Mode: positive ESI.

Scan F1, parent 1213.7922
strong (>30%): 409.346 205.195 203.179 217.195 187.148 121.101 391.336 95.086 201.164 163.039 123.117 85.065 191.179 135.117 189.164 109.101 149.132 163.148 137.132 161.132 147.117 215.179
Small ions: 163.148 C12H19+, 161.132 C12H17+, 137.132 C10H17+, 109.101 C8H13+, 95.086 C7H11+, 85.065 C5H9O+. Observed at 6.4 min.

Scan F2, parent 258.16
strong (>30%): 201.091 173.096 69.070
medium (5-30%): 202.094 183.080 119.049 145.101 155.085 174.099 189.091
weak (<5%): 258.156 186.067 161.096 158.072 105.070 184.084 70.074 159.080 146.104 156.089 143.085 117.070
Small ions: 155.085 C12H11+, 145.101 C11H13+, 69.070 C5H9+. Observed at 6.3 min.

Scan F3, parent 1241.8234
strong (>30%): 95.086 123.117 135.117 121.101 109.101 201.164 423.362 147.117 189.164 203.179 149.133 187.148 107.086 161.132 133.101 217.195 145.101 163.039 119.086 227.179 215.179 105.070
Small ions: 161.132 C12H17+, 145.101 C11H13+, 119.086 C9H11+, 109.101 C8H13+, 107.086 C8H11+, 105.070 C8H9+, 95.086 C7H11+. Observed at 6.3 min.

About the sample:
Organism or sample type: Euphorbiaceae
Mass spectrometer: Q-Exactive Plus
Preparation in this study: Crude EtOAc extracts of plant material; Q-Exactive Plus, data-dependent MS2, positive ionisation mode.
Method: Q-Exactive Plus, ddMS2, positive mode
Setting: New Caledonia
Extract: ethyl acetate
Material: plant crude extract
Dataset: New Caledonian Euphorbiaceae part1
Tags: euphorbiaceae, new-caledonia
